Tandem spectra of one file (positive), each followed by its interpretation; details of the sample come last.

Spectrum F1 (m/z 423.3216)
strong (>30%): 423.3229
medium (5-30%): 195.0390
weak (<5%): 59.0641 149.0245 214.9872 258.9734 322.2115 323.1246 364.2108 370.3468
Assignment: Tentative composition C27H44NaO2+. This ion alone may not settle the call. Retention time: 3.6 min.

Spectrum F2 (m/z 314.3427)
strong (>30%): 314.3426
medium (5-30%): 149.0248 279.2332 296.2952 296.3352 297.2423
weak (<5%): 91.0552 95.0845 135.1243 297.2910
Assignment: By mass alone: 91.0552 C7H7+. No confident formula. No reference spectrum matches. Retention time: 3.6 min.

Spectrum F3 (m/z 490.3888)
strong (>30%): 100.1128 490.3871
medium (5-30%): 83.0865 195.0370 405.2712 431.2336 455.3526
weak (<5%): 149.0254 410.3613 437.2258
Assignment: Tentative composition C30H52NO4+. Retention time: 3.6 min.
Chance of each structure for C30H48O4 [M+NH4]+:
  Hederagenin, CC1(C)CCC2(C(=O)O)CCC3(C)C(=CCC4C5(C)CCC(O)C(C)(CO)C5CCC43C)C2C1: 18%
  other: 82%
Peak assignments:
  m/z 490.3871 C30H52NO4+ (precursor)
  m/z 455.3526 C30H47O3+ (loss of H2O + NH3)
  m/z 410.3613 C25H48NO3+ (loss of C5H4O)
  m/z 100.1128 C6H14N+
  m/z 83.0865 C6H11+

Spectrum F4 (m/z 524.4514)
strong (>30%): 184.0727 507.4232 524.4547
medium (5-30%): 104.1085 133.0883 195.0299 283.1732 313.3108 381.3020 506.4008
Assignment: Neutral losses: NH3 to 507.4232. No confident formula. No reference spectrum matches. Retention time: 3.6 min.

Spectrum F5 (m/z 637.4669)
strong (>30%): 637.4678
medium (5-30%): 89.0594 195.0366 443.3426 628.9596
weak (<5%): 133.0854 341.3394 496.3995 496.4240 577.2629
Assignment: By mass alone: 89.0594 C4H9O2+. No confident formula. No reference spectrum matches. Retention time: 3.6 min.

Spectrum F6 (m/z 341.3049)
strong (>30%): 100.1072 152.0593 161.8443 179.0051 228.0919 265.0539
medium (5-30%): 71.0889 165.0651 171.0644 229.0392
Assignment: Tentative composition C21H41O3+. This scan alone may not settle the call. Retention time: 3.6 min.

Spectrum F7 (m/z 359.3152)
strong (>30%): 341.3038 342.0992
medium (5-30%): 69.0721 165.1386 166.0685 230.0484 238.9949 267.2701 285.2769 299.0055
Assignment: Composition C21H43O4+; not identified further. This scan alone may not settle the call. Retention time: 3.6 min.

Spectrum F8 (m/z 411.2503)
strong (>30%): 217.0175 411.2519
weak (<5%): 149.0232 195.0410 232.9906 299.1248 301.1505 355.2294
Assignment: No confident formula. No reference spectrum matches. Retention time: 3.6 min.

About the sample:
Source: Homo sapiens
Sample: strain: Huh-7; material: cultured liver cells; method: positive mode QTOF
Dataset: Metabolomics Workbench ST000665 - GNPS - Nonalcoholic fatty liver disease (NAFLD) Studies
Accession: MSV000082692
